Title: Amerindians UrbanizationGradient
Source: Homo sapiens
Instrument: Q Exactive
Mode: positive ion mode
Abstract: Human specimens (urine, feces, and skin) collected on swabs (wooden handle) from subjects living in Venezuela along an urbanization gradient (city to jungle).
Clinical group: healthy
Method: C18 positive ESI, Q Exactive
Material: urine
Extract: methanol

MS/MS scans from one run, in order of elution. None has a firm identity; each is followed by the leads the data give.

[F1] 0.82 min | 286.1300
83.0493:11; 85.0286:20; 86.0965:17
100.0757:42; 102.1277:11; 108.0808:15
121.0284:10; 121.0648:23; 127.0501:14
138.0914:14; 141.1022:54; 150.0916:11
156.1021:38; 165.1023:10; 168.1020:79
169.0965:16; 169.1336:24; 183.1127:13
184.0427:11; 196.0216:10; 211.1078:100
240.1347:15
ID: Ion formula probably C13H21N2O3S+. The selected precursor is its M+1 isotope peak.

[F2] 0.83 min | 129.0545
55.0548:100 C4H7+ (C2H2O3 lost); 56.9653:5; 59.0496:48 C3H7O+ (C3H2O2 lost)
69.0338:42 C4H5O+ (C2H4O2 lost); 69.0702:4; 83.0493:47 C5H7O+ (CH2O2 lost)
83.0604:15; 83.0856:4; 84.0445:32
84.0809:5; 100.0474:6; 101.0598:55 C5H9O2+ (CO lost)
111.0441:17 C6H7O2+ (H2O lost); 129.0546:17 C6H9O3+ (precursor)
ID: Likely formula C6H8O3 ([M+H]+, ion C6H9O3+). Likely class: Lactones.
Ranked candidates for C6H8O3 [M+H]+: 0.14 Oxepane-2,7-dione, O=C1CCCCC(=O)O1; 0.86 other

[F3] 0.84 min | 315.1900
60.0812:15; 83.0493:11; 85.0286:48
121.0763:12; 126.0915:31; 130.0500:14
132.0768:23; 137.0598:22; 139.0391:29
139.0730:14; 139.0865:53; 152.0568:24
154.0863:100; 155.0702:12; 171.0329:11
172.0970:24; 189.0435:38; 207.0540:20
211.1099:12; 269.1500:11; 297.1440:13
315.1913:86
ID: Small ions: 172.0970 C8H14NO3+, 154.0863 C8H12NO2+, 139.0391 C7H7O3+, 130.0500 C5H8NO3+, 126.0915 C7H12NO+, 121.0763 C7H9N2+, 85.0286 C4H5O2+, 83.0493 C5H7O+, 60.0812 C3H10N+. Often a marker: 85.0286 (the acylcarnitine marker); isomers are possible. Formula: undetermined. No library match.
